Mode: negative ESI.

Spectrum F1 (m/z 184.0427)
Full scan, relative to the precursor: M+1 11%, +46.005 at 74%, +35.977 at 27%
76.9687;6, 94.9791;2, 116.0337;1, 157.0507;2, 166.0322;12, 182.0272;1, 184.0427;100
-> Neutral losses: H2O to 166.0322. No confident formula. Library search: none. Observed at 447 s. Collision energy 30.

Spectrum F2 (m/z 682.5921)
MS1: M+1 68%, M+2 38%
220.1714;7 = C14H22NO-, 238.2232;5, 365.3600;11, 557.7171;5, 622.6068;100, 672.0288;5, 682.5979;8 = precursor
-> Probably Cer 42:2;O2, C42H81NO3, as [M+Cl]-. This ion alone may not settle the call. Confidence 0.80. Observed at 449 s. Collision energy 30.

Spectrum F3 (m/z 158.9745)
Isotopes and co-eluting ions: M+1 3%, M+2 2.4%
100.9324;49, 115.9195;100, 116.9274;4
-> Likely inorganic or metal-containing ion. Confidence 0.80. Observed at 449 s. Collision energy 30.

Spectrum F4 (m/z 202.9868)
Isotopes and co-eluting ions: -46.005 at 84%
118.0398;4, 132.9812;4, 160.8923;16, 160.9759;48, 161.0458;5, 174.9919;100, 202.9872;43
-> Neutral losses: CO to 174.9919, C2H2O to 160.9759. Tentative formulas, best first: C6H4ClN2O4-, score 0.52. Under C6H4ClN2O4-: assigned ions: 174.9919 C5H4ClN2O3-, 160.9759 C4H2ClN2O3-, 132.9812 C3H2ClN2O2-. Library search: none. Observed at 450 s. Collision energy 30.

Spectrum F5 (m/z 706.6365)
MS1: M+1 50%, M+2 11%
237.2224;11 = C16H29O-, 263.2382;7 = C18H31O-, 347.3322;8 = C24H43O-, 364.3593;8 = C24H46NO-, 365.3433;5 = C24H45O2-, 390.3745;37 = C26H48NO-, 406.3690;5 = C26H48NO2-, 598.5947;4 = C41H76NO-, 614.5890;4 = C41H76NO2- (C3H8O3 lost), 616.6039;7 = C41H78NO2- (C3H6O3 lost), 646.6158;100 = C42H80NO3- (C2H4O2 lost)
-> A weak lead: Cer 42:2;O2, C42H81NO3, [M+CH3COO]-. Confidence 0.59. Observed at 451 s. Collision energy 30.

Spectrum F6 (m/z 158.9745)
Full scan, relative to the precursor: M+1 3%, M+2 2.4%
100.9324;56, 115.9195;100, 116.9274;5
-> Likely inorganic or metal-containing ion. Confidence 0.80. Observed at 451 s. Collision energy 30.

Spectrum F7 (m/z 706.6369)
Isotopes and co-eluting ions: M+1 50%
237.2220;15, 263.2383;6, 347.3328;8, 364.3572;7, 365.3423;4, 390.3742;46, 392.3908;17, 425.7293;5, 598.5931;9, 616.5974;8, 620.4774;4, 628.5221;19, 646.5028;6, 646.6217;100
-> Ion formula probably C44H84NO5-. This ion alone may not settle the call. Observed at 453 s. Collision energy 30.

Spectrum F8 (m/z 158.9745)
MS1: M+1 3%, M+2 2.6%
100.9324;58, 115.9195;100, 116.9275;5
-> Likely inorganic or metal-containing ion. Confidence 0.80. Observed at 453 s. Collision energy 30.

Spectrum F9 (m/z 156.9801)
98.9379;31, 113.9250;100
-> Likely inorganic or metal-containing ion. Confidence 0.80. The spectrum may be mixed. Observed at 454 s. Collision energy 30.

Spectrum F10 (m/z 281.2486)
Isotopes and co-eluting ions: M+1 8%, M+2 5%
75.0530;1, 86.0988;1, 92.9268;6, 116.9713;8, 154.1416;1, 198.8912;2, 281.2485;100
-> Likely inorganic or metal-containing ion. This scan alone may not settle the call. Confidence 0.78. Observed at 454 s. Collision energy 30.

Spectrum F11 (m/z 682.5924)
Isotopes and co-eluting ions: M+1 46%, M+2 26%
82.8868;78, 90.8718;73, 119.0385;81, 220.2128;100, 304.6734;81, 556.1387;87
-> Ion formula probably C42H81ClNO3-. This ion alone may not settle the call. Much of the strong signal is not assigned to this ion. Observed at 455 s. Collision energy 30.

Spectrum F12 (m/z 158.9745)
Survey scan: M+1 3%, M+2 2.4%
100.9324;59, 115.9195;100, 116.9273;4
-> Likely inorganic or metal-containing ion. Confidence 0.80. Observed at 456 s. Collision energy 30.

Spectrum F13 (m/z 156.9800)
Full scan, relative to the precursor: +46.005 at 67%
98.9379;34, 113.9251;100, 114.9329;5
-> Likely inorganic or metal-containing ion. Confidence 0.80. Observed at 456 s. Collision energy 30.

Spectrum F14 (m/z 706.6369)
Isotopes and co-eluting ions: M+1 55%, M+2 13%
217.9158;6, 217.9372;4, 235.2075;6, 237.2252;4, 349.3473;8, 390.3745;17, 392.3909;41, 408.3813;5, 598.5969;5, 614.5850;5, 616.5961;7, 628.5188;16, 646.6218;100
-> Ion formula C44H84NO5-; adduct and structure open. This scan alone may not settle the call. Observed at 456 s. Collision energy 30.

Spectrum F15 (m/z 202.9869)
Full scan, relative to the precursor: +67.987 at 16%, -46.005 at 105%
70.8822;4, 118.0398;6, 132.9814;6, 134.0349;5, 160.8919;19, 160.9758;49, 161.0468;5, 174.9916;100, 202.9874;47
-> Neutral losses: CO to 174.9916, C2H2O to 160.9758. Tentative formulas, best first: C6H4ClN2O4-, score 0.38. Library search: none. Observed at 456 s. Collision energy 30.

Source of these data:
Source: Homo sapiens
MS platform: Thermo Q Exactive HF hybrid Orbitrap
Run details: method: reversed phase C18, negative mode; time: 6 days; material: iPSC-derived cardiomyocytes; treatment: fatty acid supplementation; genotype: HADHA mutant; mass range: lowmz
Data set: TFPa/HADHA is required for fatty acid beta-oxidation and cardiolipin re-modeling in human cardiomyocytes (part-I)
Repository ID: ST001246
